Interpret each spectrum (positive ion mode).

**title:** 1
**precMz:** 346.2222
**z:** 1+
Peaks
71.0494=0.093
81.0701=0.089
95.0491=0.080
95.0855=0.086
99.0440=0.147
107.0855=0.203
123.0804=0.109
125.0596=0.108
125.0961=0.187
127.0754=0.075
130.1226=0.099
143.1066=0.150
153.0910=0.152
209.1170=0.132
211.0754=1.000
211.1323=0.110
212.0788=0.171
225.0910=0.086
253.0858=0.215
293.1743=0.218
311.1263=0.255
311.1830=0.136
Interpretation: Likely formula C17H28O6 ([M+NH4]+, ion C17H32NO6+). Some main peaks are unassigned, so the spectrum may be mixed. Observed at 2.4 min.

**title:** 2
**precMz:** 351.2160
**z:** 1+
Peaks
93.0699=0.048 C7H9+
95.0856=0.041 C7H11+
99.0441=0.104 C5H7O2+
99.0805=0.038 C6H11O+
107.0491=0.235 C7H7O+
107.0855=0.045 C8H11+
109.0648=0.069 C7H9O+
123.0804=0.060
125.0961=0.042
135.0804=0.044 C9H11O+
149.0962=0.046 C10H13O+
183.1018=0.051 C10H15O3+
223.1309=0.038
251.1250=0.050
258.0828=0.218
267.0886=0.059
289.0743=0.074
293.1726=0.050
315.1952=0.052 C20H27O3+ (2 H2O lost)
333.1674=0.076
333.2056=0.048 C20H29O4+ (H2O lost)
351.2151=1.000 C20H31O5+ (precursor)
Interpretation: Tentative composition C20H31O5+. (p = 0.81). Observed at 2.3 min.

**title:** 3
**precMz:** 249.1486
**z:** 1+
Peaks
97.1013=0.227 C7H13+
99.0441=0.251 C5H7O2+
107.0855=0.297 C8H11+
109.0647=0.266 C7H9O+
123.0804=0.213
125.0964=0.294
131.0856=0.163 C10H11+
135.0805=0.210 C9H11O+
145.1012=0.182 C11H13+
149.0962=0.314 C10H13O+
161.0121=0.162
171.1170=0.199 C13H15+ (C2H6O3 lost)
173.0960=0.161 C12H13O+ (C3H8O2 lost)
189.1119=0.212
189.1277=0.429 C13H17O+ (C2H4O2 lost)
191.1065=0.334 C12H15O2+ (C3H6O lost)
208.0855=0.395
213.1275=0.175 C15H17O+ (2 H2O lost)
227.0593=0.257
231.1380=0.462 C15H19O2+ (H2O lost)
245.0695=0.567
249.1479=1.000 C15H21O3+ (precursor)
Interpretation: Ion formula C15H21O3+; adduct and structure open. (p = 0.95). Observed at 2.3 min.

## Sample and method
Sample origin: Homo sapiens
MS platform: Q Exactive
Sample: material: arm skin swab; method: C18 reverse phase, positive ESI, Q Exactive; extract: ethanol-water (9:1); time: day 3
Tags: SEED, untargeted metabolomics, fecal
